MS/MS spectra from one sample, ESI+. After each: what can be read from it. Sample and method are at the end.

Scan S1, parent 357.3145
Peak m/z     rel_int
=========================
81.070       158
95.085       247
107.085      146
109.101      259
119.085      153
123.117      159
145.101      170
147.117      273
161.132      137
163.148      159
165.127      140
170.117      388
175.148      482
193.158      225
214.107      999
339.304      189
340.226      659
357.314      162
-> Ion C25H41O+, likely [M+H]+ of C25H40O; structure open. Estimated probability 0.74. tR 7.8 min.
Annotated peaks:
- 81.070: C6H9+
- 95.085: C7H11+
- 107.085: C8H11+
- 109.101: C8H13+
- 119.085: C9H11+
- 123.117: C9H15+
- 145.101: C11H13+
- 147.117: C11H15+
- 161.132: C12H17+ (loss of C13H24O)
- 163.148: C12H19+ (loss of C13H22O)
- 165.127: C11H17O+ (loss of C14H24)
- 175.148: C13H19+ (loss of C12H22O)
- 193.158: C13H21O+ (loss of C12H20)
- 339.304: C25H39+ (loss of H2O)
- 357.314: C25H41O+ precursor

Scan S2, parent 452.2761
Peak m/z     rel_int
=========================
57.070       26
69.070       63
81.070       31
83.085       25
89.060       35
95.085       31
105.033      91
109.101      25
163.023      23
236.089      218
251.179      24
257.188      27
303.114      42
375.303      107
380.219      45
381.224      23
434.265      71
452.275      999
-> Ion C26H39NNaO4+, likely [M+Na]+ of C26H39NO4; structure open. This scan alone may not settle the call. Estimated probability 0.90. tR 7.9 min.
Annotated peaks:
- 57.070: C4H9+
- 69.070: C5H9+
- 81.070: C6H9+
- 83.085: C6H11+
- 95.085: C7H11+
- 105.033: C7H5O+
- 109.101: C8H13+
- 163.023: C6H6NNaO3+•
- 236.089: C10H15NNaO4+
- 251.179: C19H23+
- 257.188: C16H26NaO+ (loss of C10H13NO3)
- 380.219: C22H31NNaO3+ (loss of C4H8O)
- 434.265: C26H37NNaO3+ (loss of H2O)
- 452.275: C26H39NNaO4+ precursor

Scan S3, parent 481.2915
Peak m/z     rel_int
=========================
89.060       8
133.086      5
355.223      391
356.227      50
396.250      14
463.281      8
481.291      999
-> Ion C28H42NaO5+, likely [M+Na]+ of C28H42O5; structure open. Likely class: Prenol lipids. Estimated probability 0.84. tR 7.5 min.
Annotated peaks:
- 355.223: C21H32NaO3+ (loss of C7H10O2)
- 481.291: C28H42NaO5+ precursor
Candidates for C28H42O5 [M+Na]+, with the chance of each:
- Chaxine B, CC(C)C(C)C=CC(C)C1CCC2C(=CC(=O)OC3(C)CCC(O)CC3=O)C(=O)CCC21C (30%)
- CC(C)C(C)C=CC(C)C1CCC2C(=CC(=O)OC3CCC(C)(O)C(=O)C3)C(=O)CCC21C (5%)
- something else (65%)

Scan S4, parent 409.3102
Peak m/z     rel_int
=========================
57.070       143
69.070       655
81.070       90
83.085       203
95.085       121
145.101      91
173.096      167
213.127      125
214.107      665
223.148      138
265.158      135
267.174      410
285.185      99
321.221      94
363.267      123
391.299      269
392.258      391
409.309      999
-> Best ion formula, uncertain: C28H41O2+. Estimated probability 0.56. tR 7.7 min.
Annotated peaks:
- 57.070: C4H9+
- 69.070: C5H9+
- 81.070: C6H9+
- 83.085: C6H11+
- 95.085: C7H11+
- 145.101: C11H13+
- 173.096: C12H13O+
- 213.127: C15H17O+ (loss of C13H24O)
- 223.148: C17H19+ (loss of C11H22O2)
- 265.158: C19H21O+ (loss of C9H20O)
- 267.174: C19H23O+ (loss of C9H18O)
- 285.185: C19H25O2+ (loss of C9H16)
- 321.221: C23H29O+ (loss of C5H12O)
- 363.267: C26H35O+ (loss of C2H6O)
- 391.299: C28H39O+ (loss of H2O)
- 409.309: C28H41O2+ precursor

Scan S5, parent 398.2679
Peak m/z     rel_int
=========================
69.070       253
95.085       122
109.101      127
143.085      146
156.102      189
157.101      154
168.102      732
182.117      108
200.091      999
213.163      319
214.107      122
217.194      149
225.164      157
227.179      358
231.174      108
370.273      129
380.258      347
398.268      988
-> Best ion formula, uncertain: C25H36NO3+. Estimated probability 0.59. tR 7.8 min.
Annotated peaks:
- 69.070: C5H9+
- 95.085: C7H11+
- 109.101: C8H13+
- 143.085: C11H11+
- 156.102: C8H14NO2+
- 157.101: C12H13+
- 168.102: C9H14NO2+
- 182.117: C10H16NO2+
- 213.163: C16H21+ (loss of C9H15NO3)
- 217.194: C16H25+ (loss of C9H11NO3)
- 225.164: C17H21+ (loss of C8H15NO3)
- 227.179: C17H23+ (loss of C8H13NO3)
- 231.174: C16H23O+ (loss of C9H13NO2)
- 370.273: C24H36NO2+ (loss of CO)
- 380.258: C25H34NO2+ (loss of H2O)
- 398.268: C25H36NO3+ precursor
Candidates, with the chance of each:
- CC1CC(C)C2C(C=CC(C3(C)OC3C)C2C(=O)C2=C(O)C(C(C)C)N(C)C2=O)C1 as [M+H-H2O]+ (14%)
- CC=C(C)C1C(C)=CC2C=CCC(C)C2C1C(O)=C1C(=O)C(C(C)C)N(C)C1=O as [M+H]+ (in silico) (4%)
- something else (82%)

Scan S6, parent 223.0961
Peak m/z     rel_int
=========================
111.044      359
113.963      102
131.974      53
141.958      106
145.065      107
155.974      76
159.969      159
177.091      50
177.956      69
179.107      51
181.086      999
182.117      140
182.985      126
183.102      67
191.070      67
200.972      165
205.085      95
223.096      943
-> Ion C12H15O4+, likely [M+H]+ of C12H14O4; structure open. Estimated probability 0.88. tR 7.7 min.
Annotated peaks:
- 111.044: C6H7O2+ (loss of C6H8O2)
- 145.065: C10H9O+ (loss of C2H6O3)
- 177.091: C11H13O2+ (loss of CH2O2)
- 179.107: C11H15O2+ (loss of CO2)
- 181.086: C10H13O3+ (loss of C2H2O)
- 191.070: C11H11O3+ (loss of CH4O)
- 205.085: C12H13O3+ (loss of H2O)
- 223.096: C12H15O4+ precursor

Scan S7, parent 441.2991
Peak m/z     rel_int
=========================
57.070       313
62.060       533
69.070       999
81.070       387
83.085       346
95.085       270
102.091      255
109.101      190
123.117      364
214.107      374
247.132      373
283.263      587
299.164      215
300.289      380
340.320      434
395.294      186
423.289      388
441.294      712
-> Neutral losses: H2O to 423.289, CH2O2 to 395.294. Fragments with one fitting formula: 123.117 C9H15+, 109.101 C8H13+, 102.091 C5H12NO+, 95.085 C7H11+, 83.085 C6H11+, 81.070 C6H9+, 69.070 C5H9+, 62.060 C2H8NO+, 57.070 C4H9+. tR 7.9 min.

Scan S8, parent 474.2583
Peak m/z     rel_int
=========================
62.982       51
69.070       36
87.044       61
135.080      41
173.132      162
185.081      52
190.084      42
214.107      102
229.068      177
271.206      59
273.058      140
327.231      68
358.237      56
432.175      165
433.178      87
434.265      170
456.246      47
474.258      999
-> Best ion formula, uncertain: C21H42NNaO7P+. The call may need more than this one scan. Estimated probability 0.73. tR 7.9 min.
Annotated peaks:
- 69.070: C5H9+
- 87.044: C4H7O2+
- 135.080: C9H11O+
- 173.132: C13H17+
- 185.081: C9H13O4+
- 214.107: C10H16NO4+
- 271.206: C19H27O+
- 434.265: C21H41NO6P+ (loss of HNaO)
- 474.258: C21H42NNaO7P+ precursor

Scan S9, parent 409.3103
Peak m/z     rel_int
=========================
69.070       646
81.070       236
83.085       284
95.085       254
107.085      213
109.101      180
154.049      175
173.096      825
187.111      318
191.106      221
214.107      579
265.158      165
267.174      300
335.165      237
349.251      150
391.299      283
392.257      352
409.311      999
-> Best ion formula, uncertain: C28H41O2+. This scan alone may not settle the call. Estimated probability 0.86. tR 7.5 min.
Annotated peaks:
- 69.070: C5H9+
- 81.070: C6H9+
- 83.085: C6H11+
- 95.085: C7H11+
- 107.085: C8H11+
- 109.101: C8H13+
- 173.096: C12H13O+
- 187.111: C13H15O+
- 191.106: C12H15O2+
- 265.158: C19H21O+ (loss of C9H20O)
- 267.174: C19H23O+ (loss of C9H18O)
- 349.251: C25H33O+ (loss of C3H8O)
- 391.299: C28H39O+ (loss of H2O)
- 409.311: C28H41O2+ precursor

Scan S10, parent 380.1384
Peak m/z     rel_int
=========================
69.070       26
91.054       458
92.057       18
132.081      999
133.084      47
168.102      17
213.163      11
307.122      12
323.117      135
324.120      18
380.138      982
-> [M+H]+ of C24H17N3O2, probably Benzomalvin B, CN1C(=O)c2ccccc2-n2c(nc3ccccc3c2=O)C1=Cc1ccccc1. Likely class: Pyrimidodiazepines. Estimated probability 0.73. tR 7.8 min.
Annotated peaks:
- 91.054: C7H7+ benzyl/tropylium
- 132.081: C9H10N+
- 323.117: C22H15N2O+ (loss of C2H3NO)
- 380.138: C24H18N3O2+ precursor
Candidates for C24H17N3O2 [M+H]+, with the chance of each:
- Benzomalvin B, CN1C(=O)c2ccccc2-n2c(nc3ccccc3c2=O)C1=Cc1ccccc1 (73%)
- something else (27%)

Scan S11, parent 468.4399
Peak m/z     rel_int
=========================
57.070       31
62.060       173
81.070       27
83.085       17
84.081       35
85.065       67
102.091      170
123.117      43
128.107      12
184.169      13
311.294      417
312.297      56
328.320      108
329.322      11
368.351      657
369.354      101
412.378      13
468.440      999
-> [M+H]+ of C29H57NO3; probably CCCCCCCCCCCCCCCCCC(=O)OCCN1C(C)(C)CC(O)CC1(C)C or a near isomer. Likely class: Fatty Acyls. Estimated probability 0.71. tR 8.0 min.
Annotated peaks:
- 57.070: C4H9+
- 62.060: C2H8NO+
- 81.070: C6H9+
- 84.081: C5H10N+
- 85.065: C5H9O+
- 102.091: C5H12NO+
- 123.117: C9H15+
- 311.294: C20H39O2+ (loss of C9H19NO)
- 328.320: C20H42NO2+ (loss of C9H16O)
- 368.351: C23H46NO2+ (loss of C6H12O)
- 468.440: C29H58NO3+ precursor
Candidates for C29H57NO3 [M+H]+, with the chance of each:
- CCCCCCCCCCCCCCCCCC(=O)OCCN1C(C)(C)CC(O)CC1(C)C (71%)
- something else (29%)

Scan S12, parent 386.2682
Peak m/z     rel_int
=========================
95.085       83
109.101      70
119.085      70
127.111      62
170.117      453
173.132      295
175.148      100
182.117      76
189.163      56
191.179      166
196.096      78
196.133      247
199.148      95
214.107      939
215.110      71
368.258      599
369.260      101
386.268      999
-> Ion C24H36NO3+, likely [M+H]+ of C24H35NO3; structure open. Estimated probability 0.92. tR 7.8 min.
Annotated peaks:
- 95.085: C7H11+
- 109.101: C8H13+
- 119.085: C9H11+
- 127.111: C8H15O+
- 170.117: C9H16NO2+
- 173.132: C13H17+
- 175.148: C13H19+
- 182.117: C10H16NO2+
- 189.163: C14H21+ (loss of C10H15NO3)
- 191.179: C14H23+ (loss of C10H13NO3)
- 196.096: C10H14NO3+ (loss of C14H22)
- 196.133: C11H18NO2+ (loss of C13H18O)
- 199.148: C15H19+ (loss of C9H17NO3)
- 368.258: C24H34NO2+ (loss of H2O)
- 386.268: C24H36NO3+ precursor

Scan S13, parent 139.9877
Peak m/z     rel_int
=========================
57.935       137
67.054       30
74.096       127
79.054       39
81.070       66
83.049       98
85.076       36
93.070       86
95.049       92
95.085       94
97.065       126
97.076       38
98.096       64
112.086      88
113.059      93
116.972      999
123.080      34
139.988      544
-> No confident match or formula. tR 7.7 min.

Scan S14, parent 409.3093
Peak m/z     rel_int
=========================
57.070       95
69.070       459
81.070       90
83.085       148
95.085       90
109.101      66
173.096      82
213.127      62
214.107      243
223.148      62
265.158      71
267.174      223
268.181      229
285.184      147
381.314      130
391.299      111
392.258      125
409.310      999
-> Best ion formula, uncertain: C28H41O2+. Estimated probability 0.81. tR 7.9 min.
Annotated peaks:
- 57.070: C4H9+
- 69.070: C5H9+
- 81.070: C6H9+
- 83.085: C6H11+
- 95.085: C7H11+
- 109.101: C8H13+
- 173.096: C12H13O+
- 213.127: C15H17O+ (loss of C13H24O)
- 223.148: C17H19+ (loss of C11H22O2)
- 265.158: C19H21O+ (loss of C9H20O)
- 267.174: C19H23O+ (loss of C9H18O)
- 268.181: C19H24O+•
- 285.184: C19H25O2+ (loss of C9H16)
- 381.314: C27H41O+ (loss of CO)
- 391.299: C28H39O+ (loss of H2O)
- 409.310: C28H41O2+ precursor

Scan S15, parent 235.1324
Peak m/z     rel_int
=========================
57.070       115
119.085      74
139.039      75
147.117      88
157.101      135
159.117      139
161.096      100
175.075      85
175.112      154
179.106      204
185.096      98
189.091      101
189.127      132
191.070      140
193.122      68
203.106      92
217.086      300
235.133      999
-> Ion C14H19O3+, likely [M+H]+ of C14H18O3; structure open. Likely class: Pyrans. Estimated probability 0.88. tR 7.7 min.
Annotated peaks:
- 57.070: C4H9+ (loss of C10H10O3)
- 119.085: C9H11+ (loss of C5H8O3)
- 139.039: C7H7O3+ (loss of C7H12)
- 147.117: C11H15+ (loss of C3H4O3)
- 157.101: C12H13+ (loss of C2H6O3)
- 159.117: C12H15+ (loss of C2H4O3)
- 161.096: C11H13O+ (loss of C3H6O2)
- 175.075: C11H11O2+ (loss of C3H8O)
- 175.112: C12H15O+ (loss of C2H4O2)
- 179.106: C11H15O2+ (loss of C3H4O)
- 185.096: C13H13O+ (loss of CH6O2)
- 189.091: C12H13O2+ (loss of C2H6O)
- 189.127: C13H17O+ (loss of CH2O2)
- 191.070: C11H11O3+ (loss of C3H8)
- 193.122: C12H17O2+ (loss of C2H2O)
- 203.106: C13H15O2+ (loss of CH4O)
- 235.133: C14H19O3+ precursor
Candidates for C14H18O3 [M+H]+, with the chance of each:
- Phomenin B, CC=C(C)C=C(C)c1cc(OC)c(C)c(=O)o1 (14%)
- CC=C(C)C=C(C)c1oc(=O)cc(OC)c1C (14%)
- CCC=C(C)C=Cc1cc(OC)c(C)c(=O)o1 (4%)
- something else (68%)

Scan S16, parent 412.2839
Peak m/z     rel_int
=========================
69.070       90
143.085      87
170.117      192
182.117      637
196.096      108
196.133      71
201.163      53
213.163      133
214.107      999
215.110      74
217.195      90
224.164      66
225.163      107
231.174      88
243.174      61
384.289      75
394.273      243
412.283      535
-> Composition C26H38NO3+; not identified further. Likely class: Prenol lipids. Estimated probability 0.99. tR 7.6 min.
Annotated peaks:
- 69.070: C5H9+
- 143.085: C11H11+
- 170.117: C9H16NO2+
- 182.117: C10H16NO2+
- 196.096: C10H14NO3+
- 196.133: C11H18NO2+
- 201.163: C15H21+
- 213.163: C16H21+ (loss of C10H17NO3)
- 217.195: C16H25+ (loss of C10H13NO3)
- 224.164: C13H22NO2+ (loss of C13H16O)
- 225.163: C17H21+ (loss of C9H17NO3)
- 231.174: C16H23O+ (loss of C10H15NO2)
- 243.174: C17H23O+ (loss of C9H15NO2)
- 384.289: C25H38NO2+ (loss of CO)
- 394.273: C26H36NO2+ (loss of H2O)
- 412.283: C26H38NO3+ precursor

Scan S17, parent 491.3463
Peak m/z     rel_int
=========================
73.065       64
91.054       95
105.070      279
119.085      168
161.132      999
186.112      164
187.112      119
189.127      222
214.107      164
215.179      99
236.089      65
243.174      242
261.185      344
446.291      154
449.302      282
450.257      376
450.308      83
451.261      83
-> Fragments with one fitting formula: 161.132 C12H17+, 119.085 C9H11+, 105.070 C8H9+, 91.054 C7H7+, 73.065 C4H9O+. tR 7.7 min.

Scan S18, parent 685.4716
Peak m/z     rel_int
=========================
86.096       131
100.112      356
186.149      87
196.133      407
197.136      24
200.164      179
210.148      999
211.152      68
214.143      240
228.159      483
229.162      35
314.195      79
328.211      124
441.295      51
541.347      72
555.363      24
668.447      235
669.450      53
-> Ion C35H65N4O9+, likely [M+NH4]+ of C35H61N3O9; structure open. Likely class: Peptidomimetics. Estimated probability 1.00. tR 8.0 min.
Annotated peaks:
- 86.096: C5H12N+
- 100.112: C6H14N+
- 186.149: C10H20NO2+
- 196.133: C11H18NO2+
- 200.164: C11H22NO2+
- 210.148: C12H20NO2+
- 214.143: C11H20NO3+
- 228.159: C12H22NO3+
- 314.195: C16H28NO5+
- 328.211: C17H30NO5+
- 441.295: C23H41N2O6+
- 541.347: C28H49N2O8+ (loss of C7H16N2O)
- 668.447: C35H62N3O9+ (loss of NH3)
Candidates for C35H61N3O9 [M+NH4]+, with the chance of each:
- Enniatin A1, CCC(C)C1C(=O)OC(C(C)C)C(=O)N(C)C(C(C)CC)C(=O)OC(C(C)C)C(=O)N(C)C(C(C)C)C(=O)OC(C(C)C)C(=O)N1C (10%)
- CCC(C)C1C(=O)OC(C(C)C)C(=O)N(C)C(CC(C)C)C(=O)OC(C(C)C)C(=O)N(C)C(C(C)C)C(=O)OC(C(C)C)C(=O)N1C (3%)
- something else (87%)

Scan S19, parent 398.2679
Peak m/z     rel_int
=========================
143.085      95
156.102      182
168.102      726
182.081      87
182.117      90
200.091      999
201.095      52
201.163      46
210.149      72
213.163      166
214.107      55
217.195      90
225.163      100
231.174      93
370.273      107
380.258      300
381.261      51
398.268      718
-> Best ion formula, uncertain: C25H36NO3+. Estimated probability 0.59. tR 8.0 min.
Annotated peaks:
- 143.085: C11H11+
- 156.102: C8H14NO2+
- 168.102: C9H14NO2+
- 182.081: C9H12NO3+
- 182.117: C10H16NO2+
- 201.163: C15H21+ (loss of C10H15NO3)
- 210.149: C12H20NO2+ (loss of C13H16O)
- 213.163: C16H21+ (loss of C9H15NO3)
- 217.195: C16H25+ (loss of C9H11NO3)
- 225.163: C17H21+ (loss of C8H15NO3)
- 231.174: C16H23O+ (loss of C9H13NO2)
- 370.273: C24H36NO2+ (loss of CO)
- 380.258: C25H34NO2+ (loss of H2O)
- 398.268: C25H36NO3+ precursor
Candidates, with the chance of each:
- CC1CC(C)C2C(C=CC(C3(C)OC3C)C2C(=O)C2=C(O)C(C(C)C)N(C)C2=O)C1 as [M+H-H2O]+ (14%)
- CC=C(C)C1C(C)=CC2C=CCC(C)C2C1C(O)=C1C(=O)C(C(C)C)N(C)C1=O as [M+H]+ (in silico) (4%)
- something else (82%)

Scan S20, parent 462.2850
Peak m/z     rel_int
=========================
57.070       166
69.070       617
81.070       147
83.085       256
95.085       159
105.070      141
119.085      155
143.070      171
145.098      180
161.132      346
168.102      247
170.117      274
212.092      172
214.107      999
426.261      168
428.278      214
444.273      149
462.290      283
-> Ion C26H40NO6+, likely [M+H]+ of C26H39NO6; structure open. Estimated probability 0.90. tR 7.8 min.
Annotated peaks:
- 57.070: C4H9+
- 69.070: C5H9+
- 81.070: C6H9+
- 83.085: C6H11+
- 95.085: C7H11+
- 105.070: C8H9+
- 119.085: C9H11+
- 143.070: C7H11O3+
- 161.132: C12H17+
- 168.102: C9H14NO2+
- 170.117: C9H16NO2+
- 212.092: C10H14NO4+
- 214.107: C10H16NO4+
- 444.273: C26H38NO5+ (loss of H2O)

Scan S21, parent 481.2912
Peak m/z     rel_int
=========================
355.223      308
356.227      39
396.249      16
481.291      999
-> Ion C28H42NaO5+, likely [M+Na]+ of C28H42O5; structure open. Likely class: Prenol lipids. Estimated probability 0.84. tR 7.9 min.
Annotated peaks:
- 355.223: C21H32NaO3+ (loss of C7H10O2)
- 481.291: C28H42NaO5+ precursor
Candidates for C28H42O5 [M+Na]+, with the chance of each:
- Chaxine B, CC(C)C(C)C=CC(C)C1CCC2C(=CC(=O)OC3(C)CCC(O)CC3=O)C(=O)CCC21C (30%)
- CC(C)C(C)C=CC(C)C1CCC2C(=CC(=O)OC3CCC(C)(O)C(=O)C3)C(=O)CCC21C (5%)
- something else (65%)

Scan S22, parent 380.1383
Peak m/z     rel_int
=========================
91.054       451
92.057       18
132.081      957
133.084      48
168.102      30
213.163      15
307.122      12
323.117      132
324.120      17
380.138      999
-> [M+H]+ of C24H17N3O2, probably Benzomalvin B, CN1C(=O)c2ccccc2-n2c(nc3ccccc3c2=O)C1=Cc1ccccc1. Likely class: Pyrimidodiazepines. Estimated probability 0.73. tR 7.6 min.
Annotated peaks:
- 91.054: C7H7+ benzyl/tropylium
- 132.081: C9H10N+
- 323.117: C22H15N2O+ (loss of C2H3NO)
- 380.138: C24H18N3O2+ precursor
Candidates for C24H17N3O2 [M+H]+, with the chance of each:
- Benzomalvin B, CN1C(=O)c2ccccc2-n2c(nc3ccccc3c2=O)C1=Cc1ccccc1 (73%)
- something else (27%)

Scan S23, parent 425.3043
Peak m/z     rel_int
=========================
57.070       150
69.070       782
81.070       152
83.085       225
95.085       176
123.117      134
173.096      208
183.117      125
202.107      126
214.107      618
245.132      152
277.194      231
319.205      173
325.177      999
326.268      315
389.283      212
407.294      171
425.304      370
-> Best ion formula, uncertain: C28H41O3+. Estimated probability 0.81. tR 7.7 min.
Annotated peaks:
- 57.070: C4H9+
- 69.070: C5H9+
- 81.070: C6H9+
- 83.085: C6H11+
- 95.085: C7H11+
- 123.117: C9H15+
- 173.096: C12H13O+
- 183.117: C14H15+
- 277.194: C21H25+ (loss of C7H16O3)
- 389.283: C28H37O+ (loss of 2 H2O)
- 407.294: C28H39O2+ (loss of H2O)
- 425.304: C28H41O3+ precursor

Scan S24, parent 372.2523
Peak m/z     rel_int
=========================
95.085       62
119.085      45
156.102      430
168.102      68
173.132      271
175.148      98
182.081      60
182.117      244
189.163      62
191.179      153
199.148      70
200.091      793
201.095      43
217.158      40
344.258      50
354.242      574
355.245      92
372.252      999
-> Ion C23H34NO3+, likely [M+H]+ of C23H33NO3; structure open. This scan alone may not settle the call. Estimated probability 0.87. tR 7.9 min.
Annotated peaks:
- 95.085: C7H11+
- 119.085: C9H11+
- 156.102: C8H14NO2+
- 168.102: C9H14NO2+
- 173.132: C13H17+ (loss of C10H17NO3)
- 175.148: C13H19+ (loss of C10H15NO3)
- 182.081: C9H12NO3+ (loss of C14H22)
- 182.117: C10H16NO2+ (loss of C13H18O)
- 189.163: C14H21+ (loss of C9H13NO3)
- 191.179: C14H23+ (loss of C9H11NO3)
- 199.148: C15H19+ (loss of C8H15NO3)
- 217.158: C15H21O+ (loss of C8H13NO2)
- 344.258: C22H34NO2+ (loss of CO)
- 354.242: C23H32NO2+ (loss of H2O)
- 372.252: C23H34NO3+ precursor

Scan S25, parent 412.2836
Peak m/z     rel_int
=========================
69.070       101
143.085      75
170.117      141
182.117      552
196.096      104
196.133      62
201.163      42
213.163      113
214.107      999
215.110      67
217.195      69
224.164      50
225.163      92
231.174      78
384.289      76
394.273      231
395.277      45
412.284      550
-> Composition C26H38NO3+; not identified further. Likely class: Prenol lipids. Estimated probability 0.99. tR 8.0 min.
Annotated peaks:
- 69.070: C5H9+
- 143.085: C11H11+
- 170.117: C9H16NO2+
- 182.117: C10H16NO2+
- 196.096: C10H14NO3+
- 196.133: C11H18NO2+
- 201.163: C15H21+
- 213.163: C16H21+ (loss of C10H17NO3)
- 217.195: C16H25+ (loss of C10H13NO3)
- 224.164: C13H22NO2+ (loss of C13H16O)
- 225.163: C17H21+ (loss of C9H17NO3)
- 231.174: C16H23O+ (loss of C10H15NO2)
- 384.289: C25H38NO2+ (loss of CO)
- 394.273: C26H36NO2+ (loss of H2O)
- 412.284: C26H38NO3+ precursor

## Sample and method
Species: Alternaria
Instrument: Q Exactive
Sample: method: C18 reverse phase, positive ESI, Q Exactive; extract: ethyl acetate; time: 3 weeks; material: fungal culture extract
Title: Chemical and Genetic Fungal Diversity
